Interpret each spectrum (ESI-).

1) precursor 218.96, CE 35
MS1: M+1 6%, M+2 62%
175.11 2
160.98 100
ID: Best ion formula, uncertain: C8H5Cl2O3-. A better scan would help confirm this. RT 1229 s.

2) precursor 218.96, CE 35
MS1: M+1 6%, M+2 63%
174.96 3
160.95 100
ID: Ion formula C8H5Cl2O3-; adduct and structure open. A better scan would help confirm this. RT 1221 s.

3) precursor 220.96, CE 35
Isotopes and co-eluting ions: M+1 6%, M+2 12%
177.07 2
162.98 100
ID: Best ion formula, uncertain: C8H5Cl2O3-. The selected precursor is its M+2 isotope peak. RT 1227 s.

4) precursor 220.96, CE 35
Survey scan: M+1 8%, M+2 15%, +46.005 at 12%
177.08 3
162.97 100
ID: Tentatively 2,4-Dichlorophenoxyacetic acid, O=C(O)COc1ccc(Cl)cc1Cl or a related isomer (C8H6Cl2O3, [M-H]-). The selected precursor is its M+2 isotope peak. Estimated probability 0.59. RT 1224 s.

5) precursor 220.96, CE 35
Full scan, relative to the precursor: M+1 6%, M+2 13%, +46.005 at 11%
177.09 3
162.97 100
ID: Best ion formula, uncertain: C8H5Cl2O3-. The selected precursor is its M+2 isotope peak. RT 1225 s.

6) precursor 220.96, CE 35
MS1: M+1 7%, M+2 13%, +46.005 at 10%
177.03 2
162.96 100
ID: Ion formula C8H5Cl2O3-; adduct and structure open. The selected precursor is its M+2 isotope peak. RT 1222 s.

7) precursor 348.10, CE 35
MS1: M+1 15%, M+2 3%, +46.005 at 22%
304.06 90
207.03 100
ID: Tentatively Ampicillin, CC1(C)SC2C(NC(=O)C(N)c3ccccc3)C(=O)N2C1C(=O)O or a related isomer (C16H19N3O4S, [M-H]-). A better scan would help confirm this. Estimated probability 0.68. RT 1221 s.
Chance of each structure for C16H19N3O4S [M-H]-: Ampicillin, CC1(C)SC2C(NC(=O)C(N)c3ccccc3)C(=O)N2C1C(=O)O (0.68); Penicillin T, CC1(C)SC2C(NC(=O)Cc3ccc(N)cc3)C(=O)N2C1C(=O)O (0.03); not listed (0.29)

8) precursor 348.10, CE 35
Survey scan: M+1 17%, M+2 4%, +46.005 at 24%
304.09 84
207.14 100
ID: Best ion formula, uncertain: C16H18N3O4S-. A better scan would help confirm this. RT 1225 s.

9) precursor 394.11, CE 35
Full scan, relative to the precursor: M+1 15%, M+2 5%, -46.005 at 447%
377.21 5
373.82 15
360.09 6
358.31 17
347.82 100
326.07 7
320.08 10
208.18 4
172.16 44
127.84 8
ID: Best ion formula, uncertain: C17H20N3O6S-. Another ion of the same compound would help confirm this. RT 1222 s.

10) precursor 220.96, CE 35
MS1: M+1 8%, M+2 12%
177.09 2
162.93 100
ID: Ion formula C8H5Cl2O3-; adduct and structure open. The selected precursor is its M+2 isotope peak. RT 1229 s.

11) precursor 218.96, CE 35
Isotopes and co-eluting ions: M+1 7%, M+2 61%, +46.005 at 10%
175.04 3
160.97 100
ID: Ion formula C8H5Cl2O3-; adduct and structure open. A better scan would help confirm this. RT 1223 s.

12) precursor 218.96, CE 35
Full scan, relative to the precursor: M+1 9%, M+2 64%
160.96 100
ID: Ion formula C8H5Cl2O3-; adduct and structure open. A better scan would help confirm this. RT 1227 s.

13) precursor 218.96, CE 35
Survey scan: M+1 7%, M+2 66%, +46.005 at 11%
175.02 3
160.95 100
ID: Ion formula C8H5Cl2O3-; adduct and structure open. A better scan would help confirm this. RT 1230 s.

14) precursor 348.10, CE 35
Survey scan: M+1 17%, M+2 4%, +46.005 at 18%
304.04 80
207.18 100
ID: Best ion formula, uncertain: C16H18N3O4S-. A better scan would help confirm this. RT 1223 s.

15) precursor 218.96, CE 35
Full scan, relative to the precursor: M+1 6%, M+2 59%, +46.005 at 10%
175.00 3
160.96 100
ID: Ion formula C8H5Cl2O3-; adduct and structure open. A better scan would help confirm this. RT 1225 s.

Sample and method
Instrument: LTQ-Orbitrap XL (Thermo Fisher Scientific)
Sample: a blank or control run
Data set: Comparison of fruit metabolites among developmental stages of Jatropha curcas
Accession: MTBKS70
